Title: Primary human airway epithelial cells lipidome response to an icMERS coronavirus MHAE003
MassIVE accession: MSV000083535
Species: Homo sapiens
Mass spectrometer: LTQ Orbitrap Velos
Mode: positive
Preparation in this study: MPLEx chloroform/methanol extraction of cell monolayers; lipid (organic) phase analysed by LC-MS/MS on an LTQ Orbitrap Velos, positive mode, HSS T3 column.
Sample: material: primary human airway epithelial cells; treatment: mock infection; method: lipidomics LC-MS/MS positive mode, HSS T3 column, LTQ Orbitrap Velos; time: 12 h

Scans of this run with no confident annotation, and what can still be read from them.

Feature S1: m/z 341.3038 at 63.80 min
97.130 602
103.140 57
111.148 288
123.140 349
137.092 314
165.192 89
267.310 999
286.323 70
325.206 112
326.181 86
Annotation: Best ion formula, uncertain: C21H41O3+. A better scan would help confirm this. Some main peaks are unassigned, so the spectrum may be mixed.

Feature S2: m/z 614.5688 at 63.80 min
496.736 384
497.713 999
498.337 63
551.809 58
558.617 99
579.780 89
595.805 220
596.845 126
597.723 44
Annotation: Likely inorganic or metal-containing ion.

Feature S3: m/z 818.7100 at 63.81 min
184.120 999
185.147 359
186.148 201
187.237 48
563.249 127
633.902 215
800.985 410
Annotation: Best ion formula, uncertain: C46H97N3O6P+. A better scan would help confirm this.

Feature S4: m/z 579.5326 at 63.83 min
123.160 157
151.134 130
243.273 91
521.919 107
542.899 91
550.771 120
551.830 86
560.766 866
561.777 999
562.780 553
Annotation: Likely inorganic or metal-containing ion.

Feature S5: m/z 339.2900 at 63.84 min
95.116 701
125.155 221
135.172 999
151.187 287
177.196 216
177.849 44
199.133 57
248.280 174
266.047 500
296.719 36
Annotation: Best ion formula, uncertain: C21H39O3+. A better scan would help confirm this. Some main peaks are unassigned, so the spectrum may be mixed.

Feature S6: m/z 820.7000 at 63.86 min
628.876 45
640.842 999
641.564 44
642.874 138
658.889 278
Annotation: The ion is C50H94NO7+. A better scan would help confirm this. Some main peaks are unassigned, so the spectrum may be mixed.

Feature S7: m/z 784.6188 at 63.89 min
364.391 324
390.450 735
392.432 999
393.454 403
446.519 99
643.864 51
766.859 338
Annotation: Best ion formula, uncertain: C45H87NO7P+. Some main peaks are unassigned, so the spectrum may be mixed.

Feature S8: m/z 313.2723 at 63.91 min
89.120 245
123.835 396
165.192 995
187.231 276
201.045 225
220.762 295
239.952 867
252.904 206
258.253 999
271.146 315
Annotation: The ion is C19H37O3+. A better scan would help confirm this. Some main peaks are unassigned, so the spectrum may be mixed.

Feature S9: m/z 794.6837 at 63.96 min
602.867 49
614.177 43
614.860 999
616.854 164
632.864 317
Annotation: The ion is C48H92NO7+. A better scan would help confirm this. Some main peaks are unassigned, so the spectrum may be mixed.

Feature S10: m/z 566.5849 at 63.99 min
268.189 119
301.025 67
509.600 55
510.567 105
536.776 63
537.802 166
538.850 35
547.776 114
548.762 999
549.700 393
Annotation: Best ion formula, uncertain: C37H76NO2+. Some main peaks are unassigned, so the spectrum may be mixed.

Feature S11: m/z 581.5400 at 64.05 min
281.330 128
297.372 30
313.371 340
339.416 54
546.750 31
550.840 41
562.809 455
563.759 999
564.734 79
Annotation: Likely inorganic or metal-containing ion.

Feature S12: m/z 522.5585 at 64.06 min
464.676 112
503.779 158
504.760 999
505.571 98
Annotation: Best ion formula, uncertain: C35H72NO+. A better scan would help confirm this.

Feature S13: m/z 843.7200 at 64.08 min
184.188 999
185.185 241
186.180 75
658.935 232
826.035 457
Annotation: Best ion formula, uncertain: C49H98N2O6P+. What was isolated is the M+2 isotope of that ion.

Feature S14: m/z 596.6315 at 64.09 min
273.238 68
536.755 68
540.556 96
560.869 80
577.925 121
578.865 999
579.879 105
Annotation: Best ion formula, uncertain: C39H82NO2+. A better scan would help confirm this.

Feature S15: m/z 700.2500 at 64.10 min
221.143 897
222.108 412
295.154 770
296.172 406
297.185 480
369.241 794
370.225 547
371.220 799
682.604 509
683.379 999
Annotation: Likely siloxane background ion. A better scan would help confirm this.

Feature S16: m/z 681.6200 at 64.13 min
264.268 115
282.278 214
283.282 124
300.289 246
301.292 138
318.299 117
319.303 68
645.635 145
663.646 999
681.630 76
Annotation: Likely inorganic or metal-containing ion. A better scan would help confirm this.

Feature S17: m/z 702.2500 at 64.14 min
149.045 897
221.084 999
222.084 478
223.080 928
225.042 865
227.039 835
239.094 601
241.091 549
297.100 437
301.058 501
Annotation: No confident match or formula.

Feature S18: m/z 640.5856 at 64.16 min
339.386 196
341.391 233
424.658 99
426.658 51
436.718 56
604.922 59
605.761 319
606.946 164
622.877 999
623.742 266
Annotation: Best ion formula, uncertain: C39H78NO5+. Some main peaks are unassigned, so the spectrum may be mixed.

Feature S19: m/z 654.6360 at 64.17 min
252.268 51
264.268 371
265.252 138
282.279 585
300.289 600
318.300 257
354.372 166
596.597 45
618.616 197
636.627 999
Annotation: Probably Cer 41:0;O3, C41H83NO4, as [M+H]+.

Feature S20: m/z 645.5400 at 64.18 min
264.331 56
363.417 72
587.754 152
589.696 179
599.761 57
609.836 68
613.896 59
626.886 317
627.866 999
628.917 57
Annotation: The ion is C39H74NaO5+. This ion alone may not settle the call.

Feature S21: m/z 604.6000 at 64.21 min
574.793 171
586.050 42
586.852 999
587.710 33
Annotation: The ion is C40H78NO2+. A better scan would help confirm this. Some main peaks are unassigned, so the spectrum may be mixed.

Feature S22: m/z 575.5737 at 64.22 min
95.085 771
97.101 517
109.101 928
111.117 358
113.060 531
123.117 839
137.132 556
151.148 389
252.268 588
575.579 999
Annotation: Best ion formula, uncertain: C39H75O2+.

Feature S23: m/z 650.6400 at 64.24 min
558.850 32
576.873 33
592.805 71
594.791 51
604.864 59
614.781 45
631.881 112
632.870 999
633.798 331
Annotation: Likely inorganic or metal-containing ion.

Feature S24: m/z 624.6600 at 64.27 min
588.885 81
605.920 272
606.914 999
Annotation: Best ion formula, uncertain: C41H86NO2+. A better scan would help confirm this.

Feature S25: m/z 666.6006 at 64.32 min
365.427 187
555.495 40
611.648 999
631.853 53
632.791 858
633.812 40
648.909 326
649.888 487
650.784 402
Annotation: The ion is C41H80NO5+. A better scan would help confirm this. Some main peaks are unassigned, so the spectrum may be mixed.

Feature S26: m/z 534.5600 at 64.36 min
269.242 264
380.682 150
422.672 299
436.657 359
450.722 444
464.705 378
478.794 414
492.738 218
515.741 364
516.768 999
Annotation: Likely inorganic or metal-containing ion.

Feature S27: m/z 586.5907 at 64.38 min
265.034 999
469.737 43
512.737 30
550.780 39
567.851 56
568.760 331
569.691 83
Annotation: Likely inorganic or metal-containing ion.

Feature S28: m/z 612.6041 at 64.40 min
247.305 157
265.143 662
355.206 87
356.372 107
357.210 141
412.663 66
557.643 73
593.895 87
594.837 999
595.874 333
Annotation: Likely inorganic or metal-containing ion.

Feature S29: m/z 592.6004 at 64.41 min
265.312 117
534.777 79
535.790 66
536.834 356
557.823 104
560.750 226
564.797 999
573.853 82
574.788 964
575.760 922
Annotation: Likely inorganic or metal-containing ion.

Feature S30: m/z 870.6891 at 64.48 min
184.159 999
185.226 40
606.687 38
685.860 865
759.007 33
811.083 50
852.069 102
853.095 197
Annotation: Best ion formula, uncertain: C50H97NO8P+. A better scan would help confirm this. Some main peaks are unassigned, so the spectrum may be mixed.

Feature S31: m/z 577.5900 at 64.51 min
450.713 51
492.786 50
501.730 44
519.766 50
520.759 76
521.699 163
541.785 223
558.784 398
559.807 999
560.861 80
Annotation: Likely inorganic or metal-containing ion.

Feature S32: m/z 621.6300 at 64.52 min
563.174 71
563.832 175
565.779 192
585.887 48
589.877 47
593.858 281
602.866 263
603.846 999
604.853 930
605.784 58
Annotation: Likely inorganic or metal-containing ion.

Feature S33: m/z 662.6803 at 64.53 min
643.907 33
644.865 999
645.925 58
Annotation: Likely inorganic or metal-containing ion.

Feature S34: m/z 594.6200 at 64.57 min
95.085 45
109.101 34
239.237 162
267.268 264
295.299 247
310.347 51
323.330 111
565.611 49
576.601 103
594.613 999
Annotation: Formula candidates: C39H80NO2+ (85% of fragment height). By mass alone: 109.101 C8H13+, 95.085 C7H11+.
